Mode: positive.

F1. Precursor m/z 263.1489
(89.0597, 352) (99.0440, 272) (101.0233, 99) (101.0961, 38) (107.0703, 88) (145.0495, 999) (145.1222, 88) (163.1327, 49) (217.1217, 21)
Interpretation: [M+H]+ of C12H22O6, probably 4-[2-(2-butoxyethoxy)ethoxy]-4-oxobutanoic acid, CCCCOCCOCCOC(=O)CCC(=O)O. Likely class: Carboxylic acids and derivatives. RT = 394 s.
Structure candidates for C12H22O6 [M+H]+, most likely first: 4-[2-(2-butoxyethoxy)ethoxy]-4-oxobutanoic acid, CCCCOCCOCCOC(=O)CCC(=O)O: 82%; not listed: 18%
Annotated peaks: 89.0597: C4H9O2+; 99.0440: C5H7O2+; 101.0233: C4H5O3+ (*C(=O)CCC(=O)O); 107.0703: C4H11O3+; 145.0495: C6H9O4+ (*CCOC(=O)CCC(=O)O); 145.1222: C8H17O2+ (*CCOCCOCCCC); 163.1327: C8H19O3+ (*OCCOCCOCCCC)

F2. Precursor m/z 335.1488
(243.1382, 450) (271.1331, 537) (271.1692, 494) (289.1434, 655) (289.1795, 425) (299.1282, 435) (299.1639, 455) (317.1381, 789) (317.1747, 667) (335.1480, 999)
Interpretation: C18H23O6+; most likely C18H22O6 as [M+H]+. No structure assigned. RT = 397 s.
Annotated peaks: 243.1382: C16H19O2+ (C2H4O4 lost); 271.1331: C17H19O3+ (CH2O2 + H2O lost); 289.1434: C17H21O4+ (CH2O2 lost); 299.1282: C18H19O4+ (2 H2O lost); 317.1381: C18H21O5+ (H2O lost); 335.1480: C18H23O6+ precursor

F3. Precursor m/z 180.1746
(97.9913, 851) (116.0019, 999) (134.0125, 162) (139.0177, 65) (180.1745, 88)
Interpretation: Ion formula C12H22N+; adduct and structure open. A better scan would help confirm this. Some main peaks are unassigned, so the spectrum may be mixed. RT = 447 s

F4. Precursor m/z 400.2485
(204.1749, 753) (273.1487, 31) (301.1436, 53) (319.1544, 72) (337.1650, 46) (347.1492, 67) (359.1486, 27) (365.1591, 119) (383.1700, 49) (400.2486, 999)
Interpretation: Formula candidates: C24H34NO4+, score 0.34. RT = 373 s

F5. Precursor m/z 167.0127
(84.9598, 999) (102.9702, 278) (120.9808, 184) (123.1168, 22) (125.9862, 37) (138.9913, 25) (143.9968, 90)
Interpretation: Reads as inorganic or metal-containing ion. RT = 456 s

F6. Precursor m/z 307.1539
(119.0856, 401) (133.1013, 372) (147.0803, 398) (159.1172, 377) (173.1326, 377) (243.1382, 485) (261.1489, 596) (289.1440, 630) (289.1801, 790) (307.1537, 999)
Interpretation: C17H23O5+; most likely C17H22O5 as [M+H]+. No structure assigned. RT = 421 s.
Annotated peaks: 119.0856: C9H11+; 133.1013: C10H13+; 147.0803: C10H11O+; 159.1172: C12H15+; 173.1326: C13H17+; 243.1382: C16H19O2+ (CH2O2 + H2O lost); 261.1489: C16H21O3+ (CH2O2 lost); 289.1440: C17H21O4+ (H2O lost); 307.1537: C17H23O5+ precursor

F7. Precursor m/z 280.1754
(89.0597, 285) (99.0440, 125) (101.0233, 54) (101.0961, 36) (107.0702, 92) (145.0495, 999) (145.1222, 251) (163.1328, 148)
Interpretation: [M+NH4]+ of C12H22O6; best candidate, uncertain: 4-[2-(2-butoxyethoxy)ethoxy]-4-oxobutanoic acid, CCCCOCCOCCOC(=O)CCC(=O)O. RT = 393 s.
Structure candidates for C12H22O6 [M+NH4]+, most likely first: 4-[2-(2-butoxyethoxy)ethoxy]-4-oxobutanoic acid, CCCCOCCOCCOC(=O)CCC(=O)O: 54%; not listed: 46%
Annotated peaks: 89.0597: C4H9O2+; 99.0440: C5H7O2+; 101.0233: C4H5O3+; 107.0702: C4H11O3+; 145.0495: C6H9O4+; 145.1222: C8H17O2+; 163.1328: C8H19O3+

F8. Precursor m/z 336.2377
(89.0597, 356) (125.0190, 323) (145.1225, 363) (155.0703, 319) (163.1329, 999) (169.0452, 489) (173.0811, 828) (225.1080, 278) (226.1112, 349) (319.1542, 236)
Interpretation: Tentatively 6-[2-(2-hexoxyethoxy)ethoxy]-6-oxohexanoic acid, CCCCCCOCCOCCOC(=O)CCCCC(=O)O or a related isomer (C16H30O6, [M+NH4]+). RT = 453 s.
Annotated peaks: 89.0597: C4H9O2+; 145.1225: C8H17O2+; 155.0703: C8H11O3+; 163.1329: C8H19O3+; 173.0811: C8H13O4+

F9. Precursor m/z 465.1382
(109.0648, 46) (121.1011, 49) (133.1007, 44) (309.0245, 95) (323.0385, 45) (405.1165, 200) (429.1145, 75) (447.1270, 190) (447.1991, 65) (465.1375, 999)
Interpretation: Formula candidates: C20H26NaO11+, score 0.43. Neutral losses: H2O to 447.1270, C2H4O2 to 405.1165. Fragments with one fitting formula: 133.1007 C10H13+, 121.1011 C9H13+, 109.0648 C7H9O+. RT = 441 s

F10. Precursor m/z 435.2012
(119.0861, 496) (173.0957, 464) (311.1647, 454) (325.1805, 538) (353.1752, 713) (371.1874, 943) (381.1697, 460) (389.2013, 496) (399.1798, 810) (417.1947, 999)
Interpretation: C23H31O8+; most likely C23H30O8 as [M+H]+. No structure assigned. RT = 383 s.
Annotated peaks: 119.0861: C9H11+; 173.0957: C12H13O+; 311.1647: C20H23O3+; 325.1805: C21H25O3+; 353.1752: C22H25O4+ (CH6O4 lost); 381.1697: C23H25O5+ (3 H2O lost); 399.1798: C23H27O6+ (2 H2O lost)

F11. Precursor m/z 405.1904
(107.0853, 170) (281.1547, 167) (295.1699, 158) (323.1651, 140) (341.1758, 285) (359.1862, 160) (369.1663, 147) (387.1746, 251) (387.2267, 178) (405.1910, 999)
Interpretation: C22H29O7+; most likely C22H28O7 as [M+H]+. No structure assigned. RT = 439 s.
Annotated peaks: 107.0853: C8H11+; 281.1547: C19H21O2+; 295.1699: C20H23O2+; 323.1651: C21H23O3+ (CH6O4 lost); 341.1758: C21H25O4+ (CH2O2 + H2O lost); 359.1862: C21H27O5+ (CH2O2 lost); 405.1910: C22H29O7+ precursor

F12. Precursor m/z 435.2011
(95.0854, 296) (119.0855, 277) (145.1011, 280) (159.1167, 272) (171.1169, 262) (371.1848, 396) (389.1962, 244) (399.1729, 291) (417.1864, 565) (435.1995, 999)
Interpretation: Ion formula probably C23H31O8+. RT = 440 s.
Annotated peaks: 95.0854: C7H11+; 119.0855: C9H11+; 145.1011: C11H13+; 159.1167: C12H15+; 171.1169: C13H15+; 371.1848: C22H27O5+ (CH2O2 + H2O lost); 389.1962: C22H29O6+ (CH2O2 lost); 435.1995: C23H31O8+ precursor

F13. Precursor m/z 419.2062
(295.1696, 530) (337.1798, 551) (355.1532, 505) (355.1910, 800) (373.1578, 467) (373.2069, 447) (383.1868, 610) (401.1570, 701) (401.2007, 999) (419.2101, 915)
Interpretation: Ion formula C23H31O7+; adduct and structure open. RT = 405 s.
Annotated peaks: 295.1696: C20H23O2+; 337.1798: C22H25O3+ (CH6O4 lost); 355.1532: C21H23O5+ (C2H8O2 lost); 355.1910: C22H27O4+ (CH2O2 + H2O lost); 383.1868: C23H27O5+ (2 H2O lost); 419.2101: C23H31O7+ precursor

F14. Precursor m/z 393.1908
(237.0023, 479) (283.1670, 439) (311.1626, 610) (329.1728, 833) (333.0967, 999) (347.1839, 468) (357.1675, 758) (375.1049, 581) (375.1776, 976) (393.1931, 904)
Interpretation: Ion formula C21H29O7+; adduct and structure open. A better scan would help confirm this. RT = 426 s

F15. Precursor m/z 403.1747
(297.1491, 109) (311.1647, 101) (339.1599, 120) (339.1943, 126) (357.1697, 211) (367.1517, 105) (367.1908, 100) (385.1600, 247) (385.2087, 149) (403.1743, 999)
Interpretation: Ion formula probably C22H27O7+. A better scan would help confirm this. RT = 404 s.
Annotated peaks: 297.1491: C19H21O3+; 311.1647: C20H23O3+ (C2H4O4 lost); 339.1599: C21H23O4+ (CH2O2 + H2O lost); 357.1697: C21H25O5+ (CH2O2 lost); 403.1743: C22H27O7+ precursor

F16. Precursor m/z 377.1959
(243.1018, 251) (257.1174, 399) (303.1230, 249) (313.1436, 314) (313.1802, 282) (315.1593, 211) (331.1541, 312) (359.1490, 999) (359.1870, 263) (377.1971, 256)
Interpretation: C21H29O6+; most likely C21H28O6 as [M+H]+. No structure assigned. RT = 414 s.
Annotated peaks: 243.1018: C15H15O3+; 257.1174: C16H17O3+; 303.1230: C17H19O5+ (C4H10O lost); 313.1436: C19H21O4+ (C2H8O2 lost); 313.1802: C20H25O3+ (CH2O2 + H2O lost); 315.1593: C19H23O4+ (C2H6O2 lost); 331.1541: C19H23O5+ (C2H6O lost); 377.1971: C21H29O6+ precursor

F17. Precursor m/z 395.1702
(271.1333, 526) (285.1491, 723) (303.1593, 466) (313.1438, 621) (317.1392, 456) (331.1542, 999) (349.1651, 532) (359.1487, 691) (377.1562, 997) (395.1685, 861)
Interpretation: C20H27O8+; most likely C20H26O8 as [M+H]+. No structure assigned. RT = 384 s.
Annotated peaks: 271.1333: C17H19O3+; 285.1491: C18H21O3+; 303.1593: C18H23O4+ (C2H4O4 lost); 313.1438: C19H21O4+ (CH6O4 lost); 317.1392: C18H21O5+ (C2H6O3 lost); 331.1542: C19H23O5+ (CH2O2 + H2O lost); 349.1651: C19H25O6+ (CH2O2 lost); 359.1487: C20H23O6+ (2 H2O lost); 395.1685: C20H27O8+ precursor

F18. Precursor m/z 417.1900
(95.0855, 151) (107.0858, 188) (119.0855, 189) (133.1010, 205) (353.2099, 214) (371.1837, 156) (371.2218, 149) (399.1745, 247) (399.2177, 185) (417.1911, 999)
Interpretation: Ion formula probably C23H29O7+. RT = 440 s.
Annotated peaks: 95.0855: C7H11+; 107.0858: C8H11+; 119.0855: C9H11+; 133.1010: C10H13+; 417.1911: C23H29O7+ precursor

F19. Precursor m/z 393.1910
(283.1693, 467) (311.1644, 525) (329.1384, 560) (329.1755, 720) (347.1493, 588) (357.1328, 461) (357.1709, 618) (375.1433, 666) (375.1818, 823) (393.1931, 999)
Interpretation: C21H29O7+; most likely C21H28O7 as [M+H]+. No structure assigned. Likely class: Prenol lipids. RT = 377 s.
Annotated peaks: 283.1693: C19H23O2+; 311.1644: C20H23O3+ (CH6O4 lost); 329.1384: C19H21O5+ (C2H8O2 lost); 329.1755: C20H25O4+ (CH2O2 + H2O lost); 347.1493: C19H23O6+ (C2H6O lost); 357.1709: C21H25O5+ (2 H2O lost); 375.1818: C21H27O6+ (H2O lost); 393.1931: C21H29O7+ precursor

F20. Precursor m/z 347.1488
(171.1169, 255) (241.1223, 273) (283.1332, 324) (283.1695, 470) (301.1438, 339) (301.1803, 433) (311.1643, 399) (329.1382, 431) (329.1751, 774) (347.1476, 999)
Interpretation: C19H23O6+; most likely C19H22O6 as [M+H]+. No structure assigned. RT = 396 s.
Annotated peaks: 171.1169: C13H15+; 241.1223: C16H17O2+; 283.1332: C18H19O3+ (CH2O2 + H2O lost); 301.1438: C18H21O4+ (CH2O2 lost); 329.1382: C19H21O5+ (H2O lost); 347.1476: C19H23O6+ precursor

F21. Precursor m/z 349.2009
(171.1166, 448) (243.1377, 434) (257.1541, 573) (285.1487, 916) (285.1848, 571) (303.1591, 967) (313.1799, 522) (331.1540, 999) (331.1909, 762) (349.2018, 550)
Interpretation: C20H29O5+; most likely C20H28O5 as [M+H]+. No structure assigned. RT = 424 s.
Annotated peaks: 171.1166: C13H15+; 243.1377: C16H19O2+; 257.1541: C17H21O2+ (C3H8O3 lost); 285.1487: C18H21O3+ (C2H8O2 lost); 285.1848: C19H25O2+ (CH2O2 + H2O lost); 303.1591: C18H23O4+ (C2H6O lost); 313.1799: C20H25O3+ (2 H2O lost); 331.1909: C20H27O4+ (H2O lost); 349.2018: C20H29O5+ precursor

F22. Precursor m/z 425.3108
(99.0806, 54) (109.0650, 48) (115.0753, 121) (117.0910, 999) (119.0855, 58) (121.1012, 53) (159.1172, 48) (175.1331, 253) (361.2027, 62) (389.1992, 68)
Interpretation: Likely PPG (7), CC(O)COC(C)COC(C)COC(C)COC(C)COC(C)COC(C)CO or a close isomer (C21H44O8, [M+H]+). Likely class: Organooxygen compounds. RT = 426 s.
Structure candidates for C21H44O8 [M+H]+, most likely first: PPG (7), CC(O)COC(C)COC(C)COC(C)COC(C)COC(C)COC(C)CO: 28%; CC(O)COCC(C)OCC(C)OCC(C)OCC(C)OCC(C)OCC(C)O: 5%; OCCCOCCCOCCCOCCCOCCCOCCCOCCCO: 4%; not listed: 63%
Annotated peaks: 99.0806: C6H11O+; 109.0650: C7H9O+; 115.0753: C6H11O2+; 117.0910: C6H13O2+; 119.0855: C9H11+; 121.1012: C9H13+; 159.1172: C12H15+; 175.1331: C9H19O3+

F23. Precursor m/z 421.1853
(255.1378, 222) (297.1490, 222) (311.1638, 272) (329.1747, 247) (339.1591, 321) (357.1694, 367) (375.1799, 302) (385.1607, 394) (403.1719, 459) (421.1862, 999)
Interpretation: C22H29O8+; most likely C22H28O8 as [M+H]+. No structure assigned. RT = 407 s.
Structure candidates for C22H28O8 [M+H]+, most likely first: CC1CC12C(=O)C1=C(C(=O)C2O)C2(C)CCCC(C)(CC(=O)O)C2C(O)C1OC=O: 10%; not listed: 90%
Annotated peaks: 255.1378: C17H19O2+; 297.1490: C19H21O3+; 311.1638: C20H23O3+; 329.1747: C20H25O4+ (C2H4O4 lost); 339.1591: C21H23O4+ (CH6O4 lost); 357.1694: C21H25O5+ (CH2O2 + H2O lost); 375.1799: C21H27O6+ (CH2O2 lost); 421.1862: C22H29O8+ precursor

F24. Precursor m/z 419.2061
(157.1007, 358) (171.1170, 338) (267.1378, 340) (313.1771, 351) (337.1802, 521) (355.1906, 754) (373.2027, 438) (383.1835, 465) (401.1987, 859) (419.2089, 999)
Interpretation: Ion formula C23H31O7+; adduct and structure open. RT = 434 s.
Annotated peaks: 157.1007: C12H13+; 171.1170: C13H15+; 267.1378: C18H19O2+; 337.1802: C22H25O3+ (CH6O4 lost); 355.1906: C22H27O4+ (CH2O2 + H2O lost); 419.2089: C23H31O7+ precursor

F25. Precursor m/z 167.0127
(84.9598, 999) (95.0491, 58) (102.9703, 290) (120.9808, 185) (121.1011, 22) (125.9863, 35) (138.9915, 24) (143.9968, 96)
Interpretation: Reads as inorganic or metal-containing ion. RT = 419 s

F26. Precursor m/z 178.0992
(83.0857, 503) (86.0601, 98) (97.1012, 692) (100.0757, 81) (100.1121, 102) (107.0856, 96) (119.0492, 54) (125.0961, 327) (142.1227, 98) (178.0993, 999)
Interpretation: [M+H]+ of C8H16ClNO; best candidate, uncertain: 8-chlorooctanamide, NC(=O)CCCCCCCCl. Likely class: Fatty Acyls. RT = 398 s.
Structure candidates for C8H16ClNO [M+H]+, most likely first: 8-chlorooctanamide, NC(=O)CCCCCCCCl: 64%; not listed: 36%
Annotated peaks: 83.0857: C6H11+ (C2H6ClNO lost); 86.0601: C4H8NO+ (C4H9Cl lost); 97.1012: C7H13+ (CH4ClNO lost); 100.0757: C5H10NO+ (C3H7Cl lost); 100.1121: C6H14N+ (C2H3ClO lost); 142.1227: C8H16NO+ (HCl lost); 178.0993: C8H17ClNO+ precursor

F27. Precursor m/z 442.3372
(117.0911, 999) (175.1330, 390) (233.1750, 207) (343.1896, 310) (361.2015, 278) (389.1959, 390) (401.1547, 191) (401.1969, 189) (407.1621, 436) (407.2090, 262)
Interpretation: Ion formula probably C21H48NO8+. A better scan would help confirm this. RT = 434 s

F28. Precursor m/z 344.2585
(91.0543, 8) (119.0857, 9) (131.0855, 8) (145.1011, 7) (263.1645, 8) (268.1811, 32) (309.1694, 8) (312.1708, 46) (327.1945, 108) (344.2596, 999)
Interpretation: Ion formula probably C22H34NO2+. RT = 425 s

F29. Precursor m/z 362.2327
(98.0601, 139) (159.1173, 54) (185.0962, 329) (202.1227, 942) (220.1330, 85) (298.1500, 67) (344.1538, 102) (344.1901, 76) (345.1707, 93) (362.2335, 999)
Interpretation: Ion formula C21H32NO4+; adduct and structure open. A better scan would help confirm this. RT = 372 s.
Annotated peaks: 98.0601: C5H8NO+; 159.1173: C12H15+; 185.0962: C13H13O+; 202.1227: C13H16NO+; 220.1330: C13H18NO2+; 362.2335: C21H32NO4+ precursor

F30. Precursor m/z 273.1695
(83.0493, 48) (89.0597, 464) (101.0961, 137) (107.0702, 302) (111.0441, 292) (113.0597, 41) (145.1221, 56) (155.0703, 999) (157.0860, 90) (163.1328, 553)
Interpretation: Ion formula probably C14H25O5+. RT = 455 s.
Structure candidates for C14H26O6 [M+H-H2O]+, most likely first: 6-[2-(2-butoxyethoxy)ethoxy]-6-oxohexanoic acid, CCCCOCCOCCOC(=O)CCCCC(=O)O: 14%; not listed: 86%
Annotated peaks: 83.0493: C5H7O+; 89.0597: C4H9O2+; 101.0961: C6H13O+; 107.0702: C4H11O3+; 111.0441: C6H7O2+; 113.0597: C6H9O2+; 145.1221: C8H17O2+; 155.0703: C8H11O3+; 157.0860: C8H13O3+; 163.1328: C8H19O3+

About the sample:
Source given for the study: environmental samples
Instrument: Q Exactive
Sample metadata: latitude and longitude as deposited: 18.50 N, 108.50 W; setting: AMZ; method: C18 reverse phase, Q Exactive, positive ESI; extract: solid phase extraction (PPL), methanol; material: dissolved organic matter from seawater (PPL extract)
Dataset: Lab ETNP 2017 and 2018
Tags: DOM, marine metabolomes
